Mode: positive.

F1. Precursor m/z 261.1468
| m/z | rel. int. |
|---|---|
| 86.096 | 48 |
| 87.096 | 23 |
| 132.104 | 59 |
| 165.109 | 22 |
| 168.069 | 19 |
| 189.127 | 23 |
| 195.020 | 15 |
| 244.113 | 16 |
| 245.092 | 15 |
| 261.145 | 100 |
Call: Ion formula C11H21N2O5+; adduct and structure open. This scan alone may not settle the call. Some main peaks are unassigned, so the spectrum may be mixed. RT 1.9 min.

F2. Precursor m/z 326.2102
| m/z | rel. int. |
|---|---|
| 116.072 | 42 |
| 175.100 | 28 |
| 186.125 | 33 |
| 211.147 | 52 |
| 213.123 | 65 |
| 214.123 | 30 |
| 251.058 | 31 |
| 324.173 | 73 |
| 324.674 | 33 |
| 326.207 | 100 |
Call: Ion formula C16H28N3O4+; adduct and structure open. This scan alone may not settle the call. RT 1.9 min.

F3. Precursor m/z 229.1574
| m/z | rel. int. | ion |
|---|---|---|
| 86.097 | 34 | C5H12N+ |
| 87.098 | 6 |  |
| 114.093 | 3 | C6H12NO+ |
| 116.072 | 55 | C5H10NO2+ |
| 117.076 | 3 |  |
| 118.091 | 3 |  |
| 137.833 | 3 |  |
| 184.100 | 7 |  |
| 212.093 | 13 |  |
| 229.157 | 100 | C11H21N2O3+ precursor |
Call: Likely formula C11H20N2O3 ([M+H]+, ion C11H21N2O3+). Class: Carboxylic acids and derivatives. This scan alone may not settle the call. RT 2.0 min.
Structure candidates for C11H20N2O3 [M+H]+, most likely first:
- H-Ile-Pro-OH, CCC(C)C(N)C(=O)N1CCCC1C(=O)O: 0.06
- Leucylproline, CC(C)CC(N)C(=O)N1CCCC1C(=O)O: 0.05
- something else: 0.89

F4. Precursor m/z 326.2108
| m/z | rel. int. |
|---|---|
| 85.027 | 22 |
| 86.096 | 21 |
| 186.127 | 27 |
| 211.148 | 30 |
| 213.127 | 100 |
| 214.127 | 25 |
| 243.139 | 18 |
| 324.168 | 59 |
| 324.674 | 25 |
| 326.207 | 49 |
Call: Ion formula C16H28N3O4+; adduct and structure open. This scan alone may not settle the call. RT 2.0 min.

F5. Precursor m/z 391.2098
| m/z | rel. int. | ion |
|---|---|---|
| 86.096 | 22 | C5H12N+ |
| 116.073 | 24 |  |
| 229.160 | 27 | C16H21O+ |
| 230.140 | 32 | C11H20NO4+ |
| 233.130 | 13 |  |
| 307.171 | 40 | C14H27O7+ |
| 355.196 | 48 |  |
| 373.199 | 41 | C17H29N2O7+ |
| 389.194 | 13 |  |
| 391.207 | 100 | C17H31N2O8+ precursor |
Call: Likely formula C17H30N2O8 ([M+H]+, ion C17H31N2O8+). Class: Carboxylic acids and derivatives. This scan alone may not settle the call. RT 2.0 min.

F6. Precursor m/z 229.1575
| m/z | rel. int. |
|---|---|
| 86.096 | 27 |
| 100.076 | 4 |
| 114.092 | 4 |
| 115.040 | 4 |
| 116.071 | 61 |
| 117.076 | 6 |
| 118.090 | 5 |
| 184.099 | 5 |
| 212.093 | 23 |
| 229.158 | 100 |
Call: Low-mass fragments fit 116.071 C5H10NO2+. No formula scored well. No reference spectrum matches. RT 2.0 min.

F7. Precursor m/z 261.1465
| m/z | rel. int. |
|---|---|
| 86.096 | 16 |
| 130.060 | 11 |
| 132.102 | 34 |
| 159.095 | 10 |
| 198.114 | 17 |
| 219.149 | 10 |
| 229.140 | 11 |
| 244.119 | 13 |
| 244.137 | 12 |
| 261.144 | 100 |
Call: Ion formula C11H21N2O5+; adduct and structure open. This scan alone may not settle the call. RT 2.0 min.

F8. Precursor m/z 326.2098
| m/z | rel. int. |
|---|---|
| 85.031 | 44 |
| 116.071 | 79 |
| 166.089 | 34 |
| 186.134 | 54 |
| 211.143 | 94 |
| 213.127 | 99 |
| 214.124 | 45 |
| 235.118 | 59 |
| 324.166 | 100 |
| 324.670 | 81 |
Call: Ion formula C16H28N3O4+; adduct and structure open. This scan alone may not settle the call. RT 2.0 min.

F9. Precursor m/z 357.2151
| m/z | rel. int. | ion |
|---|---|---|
| 86.098 | 50 |  |
| 114.057 | 30 |  |
| 116.073 | 45 |  |
| 147.078 | 58 | C5H11N2O3+ |
| 211.147 | 41 |  |
| 214.119 | 27 | C9H16N3O3+ |
| 244.130 | 100 | C10H18N3O4+ |
| 355.190 | 26 |  |
| 355.219 | 36 |  |
| 357.215 | 99 | C16H29N4O5+ precursor |
Call: Best ion formula, uncertain: C16H29N4O5+. This scan alone may not settle the call. RT 2.0 min.
Structure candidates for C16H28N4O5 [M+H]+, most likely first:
- Leu-Pro-Gln, CC(C)CC(N)C(=O)N1CCCC1C(=O)NC(CCC(N)=O)C(=O)O: 0.14
- Ile-Pro-Gln, CCC(C)C(N)C(=O)N1CCCC1C(=O)NC(CCC(N)=O)C(=O)O: 0.08
- Ile-Gln-Pro, CCC(C)C(N)C(=O)NC(CCC(N)=O)C(=O)N1CCCC1C(=O)O: 0.06
- Leu-Gln-Pro, CC(C)CC(N)C(=O)NC(CCC(N)=O)C(=O)N1CCCC1C(=O)O: 0.05
- something else: 0.67

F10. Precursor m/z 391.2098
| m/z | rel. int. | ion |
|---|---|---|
| 116.072 | 14 | C5H10NO2+ |
| 208.064 | 11 |  |
| 212.130 | 14 |  |
| 230.143 | 75 |  |
| 307.167 | 31 | C16H23N2O4+ |
| 355.189 | 69 | C17H27N2O6+ |
| 373.201 | 55 |  |
| 389.157 | 26 |  |
| 389.198 | 16 |  |
| 391.209 | 100 | C17H31N2O8+ precursor |
Call: Likely formula C17H30N2O8 ([M+H]+, ion C17H31N2O8+). This scan alone may not settle the call. RT 2.0 min.

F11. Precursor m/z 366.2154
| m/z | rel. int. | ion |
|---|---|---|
| 110.071 | 66 | C5H8N3+ |
| 120.081 | 22 | C8H10N+ |
| 166.087 | 18 | C9H12NO2+ |
| 178.136 | 20 |  |
| 229.154 | 53 | C11H21N2O3+ |
| 235.124 | 19 | C16H15N2+ |
| 251.149 | 25 | C12H19N4O2+ |
| 310.186 | 32 | C14H24N5O3+ |
| 364.125 | 16 |  |
| 366.215 | 100 | C17H28N5O4+ precursor |
Call: Best ion formula, uncertain: C17H28N5O4+. RT 2.0 min.
Structure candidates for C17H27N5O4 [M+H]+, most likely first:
- CC(C)CC(NC(=O)C1CCCN1C(=O)C(N)Cc1cnc[nH]1)C(=O)O: 0.14
- CCC(C)C(N)C(=O)NC(Cc1cnc[nH]1)C(=O)N1CCCC1C(=O)O: 0.11
- CC(C)CC(NC(=O)C(N)Cc1cnc[nH]1)C(=O)N1CCCC1C(=O)O: 0.10
- CCC(C)C(NC(=O)C(N)Cc1cnc[nH]1)C(=O)N1CCCC1C(=O)O: 0.09
- CC(C)CC(N)C(=O)NC(Cc1cnc[nH]1)C(=O)N1CCCC1C(=O)O: 0.03
- something else: 0.53

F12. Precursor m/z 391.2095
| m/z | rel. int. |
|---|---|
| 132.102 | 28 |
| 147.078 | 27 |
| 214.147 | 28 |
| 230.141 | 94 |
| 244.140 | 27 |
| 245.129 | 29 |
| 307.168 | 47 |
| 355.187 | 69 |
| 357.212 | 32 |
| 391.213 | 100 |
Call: Losses from the precursor: 2 H2O to 355.187. Formula candidates: C17H31N2O8+ (score 0.48, explains 73%). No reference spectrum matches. RT 2.0 min.

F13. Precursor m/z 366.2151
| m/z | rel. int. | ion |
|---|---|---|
| 110.071 | 27 | C5H8N3+ |
| 116.072 | 10 | C5H10NO2+ |
| 178.134 | 10 | C10H16N3+ |
| 229.154 | 45 | C11H21N2O3+ |
| 235.121 | 16 |  |
| 245.154 | 8 |  |
| 330.195 | 8 | C17H24N5O2+ |
| 364.136 | 9 |  |
| 364.205 | 18 |  |
| 366.213 | 100 | C17H28N5O4+ precursor |
Call: Best ion formula, uncertain: C17H28N5O4+. RT 2.0 min.
Structure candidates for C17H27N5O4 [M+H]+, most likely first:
- CC(C)CC(NC(=O)C1CCCN1C(=O)C(N)Cc1cnc[nH]1)C(=O)O: 0.21
- CCC(C)C(NC(=O)C1CCCN1C(=O)C(N)Cc1cnc[nH]1)C(=O)O: 0.09
- CCC(C)C(N)C(=O)NC(Cc1cnc[nH]1)C(=O)N1CCCC1C(=O)O: 0.06
- CC(C)CC(NC(=O)C(N)Cc1cnc[nH]1)C(=O)N1CCCC1C(=O)O: 0.03
- COC(=O)C(NC(=O)C1CCCN1C(=O)C(N)Cc1cnc[nH]1)C(C)C (in silico): 0.03
- something else: 0.58

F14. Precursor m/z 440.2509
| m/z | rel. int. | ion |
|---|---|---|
| 183.157 | 12 |  |
| 196.064 | 24 |  |
| 211.148 | 17 | C16H19+ |
| 212.108 | 33 | C14H14NO+ |
| 213.088 | 15 | C9H13N2O4+ |
| 213.127 | 22 | C15H17O+ |
| 215.143 | 13 | C15H19O+ |
| 230.113 | 18 | C9H16N3O4+ |
| 423.223 | 14 | C20H31N4O6+ |
| 440.251 | 100 | C20H34N5O6+ precursor |
Call: Likely formula C20H33N5O6 ([M+H]+, ion C20H34N5O6+). This scan alone may not settle the call. RT 2.0 min.

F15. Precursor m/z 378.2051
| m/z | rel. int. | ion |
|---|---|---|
| 116.071 | 62 | C5H10NO2+ |
| 136.078 | 100 |  |
| 137.081 | 19 |  |
| 150.055 | 13 | C8H8NO2+ |
| 235.154 | 14 | C11H23O5+ |
| 263.142 | 83 |  |
| 264.139 | 12 | C18H18NO+ |
| 279.134 | 36 | C14H19N2O4+ |
| 280.138 | 16 |  |
| 378.204 | 89 | C19H28N3O5+ precursor |
Call: Likely formula C19H27N3O5 ([M+H]+, ion C19H28N3O5+). Class: Carboxylic acids and derivatives. This scan alone may not settle the call. RT 2.0 min.
Structure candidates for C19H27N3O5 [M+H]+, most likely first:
- Val-Tyr-Pro, CC(C)C(N)C(=O)NC(Cc1ccc(O)cc1)C(=O)N1CCCC1C(=O)O: 0.12
- Tyr-Val-Pro, CC(C)C(NC(=O)C(N)Cc1ccc(O)cc1)C(=O)N1CCCC1C(=O)O: 0.04
- something else: 0.84

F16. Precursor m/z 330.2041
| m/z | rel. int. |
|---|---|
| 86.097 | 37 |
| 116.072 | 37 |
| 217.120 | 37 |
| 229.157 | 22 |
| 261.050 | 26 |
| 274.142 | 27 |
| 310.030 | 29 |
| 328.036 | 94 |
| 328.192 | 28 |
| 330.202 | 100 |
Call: Best ion formula, uncertain: C15H28N3O5+. This scan alone may not settle the call. RT 2.0 min.

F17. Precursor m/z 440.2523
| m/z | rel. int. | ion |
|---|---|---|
| 87.056 | 12 | C3H7N2O+ |
| 211.144 | 14 | C11H19N2O2+ |
| 212.105 | 32 |  |
| 213.089 | 23 |  |
| 213.124 | 11 | C10H17N2O3+ |
| 227.108 | 12 | C15H15O2+ |
| 230.112 | 22 | C9H16N3O4+ |
| 327.166 | 12 | C14H23N4O5+ |
| 354.177 | 24 |  |
| 440.250 | 100 | C20H34N5O6+ precursor |
Call: Likely formula C20H33N5O6 ([M+H]+, ion C20H34N5O6+). This scan alone may not settle the call. RT 2.0 min.

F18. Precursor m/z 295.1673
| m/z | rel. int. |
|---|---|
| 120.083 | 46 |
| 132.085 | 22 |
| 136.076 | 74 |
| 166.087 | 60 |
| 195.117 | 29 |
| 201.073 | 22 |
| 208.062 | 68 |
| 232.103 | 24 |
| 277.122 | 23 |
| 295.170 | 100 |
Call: Formula candidates: C15H23N2O4+ (score 0.57, explains 49%). Top candidate: [M+H]+ of C15H22N2O4. If C15H23N2O4+: fragment formulas: 208.062 C10H10NO4+, 166.087 C9H12NO2+, 136.076 C8H10NO+. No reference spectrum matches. RT 2.1 min.

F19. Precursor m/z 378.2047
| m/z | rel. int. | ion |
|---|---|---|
| 100.077 | 4 | C5H10NO+ |
| 116.071 | 29 | C5H10NO2+ |
| 136.077 | 50 | C8H10NO+ |
| 246.116 | 5 |  |
| 263.141 | 76 |  |
| 264.146 | 9 |  |
| 279.137 | 27 |  |
| 361.177 | 5 | C19H25N2O5+ |
| 376.162 | 5 |  |
| 378.204 | 100 | C19H28N3O5+ precursor |
Call: [M+H]+ of C19H27N3O5; a weak lead is Val-Tyr-Pro, CC(C)C(N)C(=O)NC(Cc1ccc(O)cc1)C(=O)N1CCCC1C(=O)O or something close to it. Class: Carboxylic acids and derivatives. RT 2.1 min.
Structure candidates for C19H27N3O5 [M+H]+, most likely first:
- Val-Tyr-Pro, CC(C)C(N)C(=O)NC(Cc1ccc(O)cc1)C(=O)N1CCCC1C(=O)O: 0.13
- NCCCCC(=O)NC(Cc1ccc(O)cc1)C(=O)N1CCCC1C(=O)O (in silico): 0.11
- Tyr-Val-Pro, CC(C)C(NC(=O)C(N)Cc1ccc(O)cc1)C(=O)N1CCCC1C(=O)O: 0.07
- something else: 0.69

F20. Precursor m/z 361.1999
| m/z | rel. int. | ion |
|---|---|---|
| 86.096 | 18 | C5H12N+ |
| 200.130 | 100 |  |
| 214.147 | 41 |  |
| 247.131 | 21 |  |
| 307.165 | 18 | C16H23N2O4+ |
| 309.184 | 58 |  |
| 325.176 | 37 | C16H25N2O5+ |
| 345.204 | 23 |  |
| 359.193 | 24 |  |
| 361.196 | 67 | C16H29N2O7+ precursor |
Call: Best ion formula, uncertain: C16H29N2O7+. This scan alone may not settle the call. RT 2.1 min.

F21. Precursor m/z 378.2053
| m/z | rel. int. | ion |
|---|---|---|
| 116.072 | 21 | C5H10NO2+ |
| 136.077 | 43 | C8H10NO+ |
| 137.079 | 5 |  |
| 235.146 | 5 |  |
| 246.117 | 8 |  |
| 263.142 | 63 |  |
| 264.143 | 6 |  |
| 279.136 | 38 |  |
| 280.138 | 4 |  |
| 378.205 | 100 | C19H28N3O5+ precursor |
Call: [M+H]+ of C19H27N3O5; a weak lead is Val-Tyr-Pro, CC(C)C(N)C(=O)NC(Cc1ccc(O)cc1)C(=O)N1CCCC1C(=O)O or something close to it. RT 2.1 min.
Structure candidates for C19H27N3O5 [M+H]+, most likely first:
- Val-Tyr-Pro, CC(C)C(N)C(=O)NC(Cc1ccc(O)cc1)C(=O)N1CCCC1C(=O)O: 0.13
- NCCCCC(=O)NC(Cc1ccc(O)cc1)C(=O)N1CCCC1C(=O)O (in silico): 0.11
- Tyr-Val-Pro, CC(C)C(NC(=O)C(N)Cc1ccc(O)cc1)C(=O)N1CCCC1C(=O)O: 0.07
- something else: 0.69

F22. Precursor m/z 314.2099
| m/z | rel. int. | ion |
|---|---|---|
| 86.098 | 13 | C5H12N+ |
| 116.071 | 37 | C5H10NO2+ |
| 169.135 | 13 | C9H17N2O+ |
| 173.129 | 9 | C8H17N2O2+ |
| 197.129 | 11 | C10H17N2O2+ |
| 199.147 | 58 |  |
| 201.125 | 17 |  |
| 215.137 | 21 | C10H19N2O3+ |
| 297.181 | 13 | C15H25N2O4+ |
| 314.210 | 100 | C15H28N3O4+ precursor |
Call: Best ion formula, uncertain: C15H28N3O4+. This scan alone may not settle the call. RT 2.1 min.

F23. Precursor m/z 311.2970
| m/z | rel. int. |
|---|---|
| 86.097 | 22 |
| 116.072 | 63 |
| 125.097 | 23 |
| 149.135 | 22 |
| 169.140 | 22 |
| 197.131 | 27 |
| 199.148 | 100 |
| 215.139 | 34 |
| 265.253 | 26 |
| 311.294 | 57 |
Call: Losses from the precursor: C2H6O to 265.253. Low-mass fragments fit 86.097 C5H12N+. No formula scored well. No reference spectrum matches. RT 2.1 min.

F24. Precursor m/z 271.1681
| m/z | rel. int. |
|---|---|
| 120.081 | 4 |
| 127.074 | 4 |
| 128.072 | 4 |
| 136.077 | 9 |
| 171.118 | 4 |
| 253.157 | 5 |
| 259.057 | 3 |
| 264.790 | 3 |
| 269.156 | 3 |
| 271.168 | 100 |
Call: Losses from the precursor: H2O to 253.157. Formula candidates: C13H23N2O4+ (score 0.14, explains 48%). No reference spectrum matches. RT 2.1 min.

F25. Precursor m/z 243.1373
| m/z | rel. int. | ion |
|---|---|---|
| 98.059 | 44 | C5H8NO+ |
| 116.072 | 17 | C5H10NO2+ |
| 126.056 | 100 | C6H8NO2+ |
| 153.136 | 14 |  |
| 197.129 | 86 | C10H17N2O2+ |
| 215.082 | 18 |  |
| 223.076 | 15 |  |
| 225.124 | 18 | C11H17N2O3+ |
| 226.130 | 23 |  |
| 233.096 | 17 |  |
Call: Likely formula C11H18N2O4 ([M+H]+, ion C11H19N2O4+). This scan alone may not settle the call. RT 2.1 min.
Structure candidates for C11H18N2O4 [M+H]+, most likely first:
- Pyroglutamylleucine, CC(C)CC(NC(=O)C1CCC(=O)N1)C(=O)O: 0.25
- something else: 0.75

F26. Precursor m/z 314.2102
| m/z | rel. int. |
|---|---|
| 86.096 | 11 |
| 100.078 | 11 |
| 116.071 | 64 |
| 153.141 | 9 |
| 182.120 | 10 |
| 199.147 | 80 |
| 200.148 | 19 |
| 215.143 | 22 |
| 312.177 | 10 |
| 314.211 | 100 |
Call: Best ion formula, uncertain: C15H28N3O4+. This scan alone may not settle the call. RT 2.1 min.

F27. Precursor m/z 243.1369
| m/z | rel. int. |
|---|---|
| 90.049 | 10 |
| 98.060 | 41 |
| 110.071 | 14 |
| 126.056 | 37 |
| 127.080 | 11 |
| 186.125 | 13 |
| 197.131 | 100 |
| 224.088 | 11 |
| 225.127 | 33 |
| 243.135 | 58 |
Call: Ion formula C11H19N2O4+; adduct and structure open. This scan alone may not settle the call. RT 2.1 min.

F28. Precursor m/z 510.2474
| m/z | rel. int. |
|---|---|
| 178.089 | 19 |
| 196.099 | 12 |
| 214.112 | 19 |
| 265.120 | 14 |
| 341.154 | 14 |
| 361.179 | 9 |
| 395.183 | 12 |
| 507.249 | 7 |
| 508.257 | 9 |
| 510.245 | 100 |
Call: No formula scored well. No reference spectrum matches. RT 2.1 min.

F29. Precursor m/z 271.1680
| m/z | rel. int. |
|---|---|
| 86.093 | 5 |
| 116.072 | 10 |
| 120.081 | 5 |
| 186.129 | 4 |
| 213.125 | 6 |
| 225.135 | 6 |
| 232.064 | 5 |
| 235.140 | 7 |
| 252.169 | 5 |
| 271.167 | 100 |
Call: Low-mass fragments fit 116.072 C5H10NO2+. No formula scored well. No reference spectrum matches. RT 2.1 min.

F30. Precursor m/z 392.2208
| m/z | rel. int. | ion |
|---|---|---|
| 116.071 | 33 | C5H10NO2+ |
| 119.051 | 10 |  |
| 136.077 | 37 | C8H10NO+ |
| 214.147 | 9 |  |
| 230.144 | 12 |  |
| 232.135 | 12 | C14H18NO2+ |
| 249.162 | 33 |  |
| 260.131 | 22 |  |
| 277.159 | 23 |  |
| 392.220 | 100 | C20H30N3O5+ precursor |
Call: Best ion formula, uncertain: C20H30N3O5+. This scan alone may not settle the call. RT 2.1 min.
Structure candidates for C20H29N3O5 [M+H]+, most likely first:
- Leu-Tyr-Pro, CC(C)CC(N)C(=O)NC(Cc1ccc(O)cc1)C(=O)N1CCCC1C(=O)O: 0.11
- Tyr-Leu-Pro, CC(C)CC(NC(=O)C(N)Cc1ccc(O)cc1)C(=O)N1CCCC1C(=O)O: 0.10
- Tyr-Ile-Pro, CCC(C)C(NC(=O)C(N)Cc1ccc(O)cc1)C(=O)N1CCCC1C(=O)O: 0.09
- Ile-Tyr-Pro, CCC(C)C(N)C(=O)NC(Cc1ccc(O)cc1)C(=O)N1CCCC1C(=O)O: 0.07
- something else: 0.63

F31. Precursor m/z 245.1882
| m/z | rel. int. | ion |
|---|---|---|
| 86.096 | 100 | C5H12N+ |
| 114.093 | 10 |  |
| 130.054 | 4 |  |
| 132.106 | 7 |  |
| 174.092 | 3 |  |
| 187.099 | 4 |  |
| 198.136 | 7 |  |
| 199.185 | 5 |  |
| 229.118 | 4 |  |
| 245.188 | 88 | C12H25N2O3+ precursor |
Call: Likely formula C12H24N2O3 ([M+H]+, ion C12H25N2O3+). Class: Carboxylic acids and derivatives. RT 2.2 min.
Structure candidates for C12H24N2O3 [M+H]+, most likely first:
- Leucylleucine, CC(C)CC(N)C(=O)NC(CC(C)C)C(=O)O: 0.17
- H-Leu-Ile-OH, CCC(C)C(NC(=O)C(N)CC(C)C)C(=O)O: 0.06
- H-Ile-Leu-OH, CCC(C)C(N)C(=O)NC(CC(C)C)C(=O)O: 0.03
- something else: 0.74

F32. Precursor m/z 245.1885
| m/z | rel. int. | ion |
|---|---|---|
| 84.081 | 4 | C5H10N+ |
| 86.096 | 39 | C5H12N+ |
| 115.093 | 3 |  |
| 130.029 | 3 |  |
| 132.103 | 14 | C6H14NO2+ |
| 163.064 | 4 |  |
| 198.135 | 3 |  |
| 199.189 | 3 |  |
| 228.163 | 6 |  |
| 245.188 | 100 | C12H25N2O3+ precursor |
Call: Best ion formula, uncertain: C12H25N2O3+. Class: Carboxylic acids and derivatives. RT 2.2 min.
Structure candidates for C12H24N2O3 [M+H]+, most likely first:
- Leucylleucine, CC(C)CC(N)C(=O)NC(CC(C)C)C(=O)O: 0.07
- H-Leu-Ile-OH, CCC(C)C(NC(=O)C(N)CC(C)C)C(=O)O: 0.03
- something else: 0.90

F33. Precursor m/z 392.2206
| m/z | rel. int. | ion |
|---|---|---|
| 116.069 | 21 | C5H10NO2+ |
| 136.078 | 37 |  |
| 249.163 | 29 | C19H21+ |
| 260.133 | 36 |  |
| 277.156 | 50 | C15H21N2O3+ |
| 278.162 | 10 |  |
| 279.138 | 10 | C19H19O2+ |
| 342.169 | 8 |  |
| 390.195 | 18 |  |
| 392.220 | 100 | C20H30N3O5+ precursor |
Call: Best ion formula, uncertain: C20H30N3O5+. This scan alone may not settle the call. RT 2.2 min.
Structure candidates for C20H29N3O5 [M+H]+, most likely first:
- Leu-Tyr-Pro, CC(C)CC(N)C(=O)NC(Cc1ccc(O)cc1)C(=O)N1CCCC1C(=O)O: 0.11
- Tyr-Leu-Pro, CC(C)CC(NC(=O)C(N)Cc1ccc(O)cc1)C(=O)N1CCCC1C(=O)O: 0.09
- Tyr-Ile-Pro, CCC(C)C(NC(=O)C(N)Cc1ccc(O)cc1)C(=O)N1CCCC1C(=O)O: 0.08
- Ile-Tyr-Pro, CCC(C)C(N)C(=O)NC(Cc1ccc(O)cc1)C(=O)N1CCCC1C(=O)O: 0.07
- something else: 0.65

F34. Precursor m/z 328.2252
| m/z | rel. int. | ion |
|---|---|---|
| 86.096 | 44 | C5H12N+ |
| 116.072 | 100 | C5H10NO2+ |
| 183.151 | 19 | C10H19N2O+ |
| 185.167 | 41 |  |
| 186.170 | 17 |  |
| 211.147 | 33 |  |
| 213.123 | 21 | C10H17N2O3+ |
| 213.162 | 74 | C11H21N2O2+ |
| 326.209 | 24 |  |
| 328.225 | 64 | C16H30N3O4+ precursor |
Call: Likely formula C16H29N3O4 ([M+H]+, ion C16H30N3O4+). RT 2.2 min.
Structure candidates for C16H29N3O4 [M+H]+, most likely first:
- Ile-Val-Pro, CCC(C)C(N)C(=O)NC(C(=O)N1CCCC1C(=O)O)C(C)C: 0.14
- Leu-Val-Pro, CC(C)CC(N)C(=O)NC(C(=O)N1CCCC1C(=O)O)C(C)C: 0.14
- Val-Ile-Pro, CCC(C)C(NC(=O)C(N)C(C)C)C(=O)N1CCCC1C(=O)O: 0.13
- Val-Leu-Pro, CC(C)CC(NC(=O)C(N)C(C)C)C(=O)N1CCCC1C(=O)O: 0.11
- something else: 0.48

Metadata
Organism or sample type: Mus musculus
MS platform: maXis
Preparation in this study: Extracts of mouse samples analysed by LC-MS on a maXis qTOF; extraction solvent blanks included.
Genotype: Cd8a knockout
Model: MUP-uPA
Data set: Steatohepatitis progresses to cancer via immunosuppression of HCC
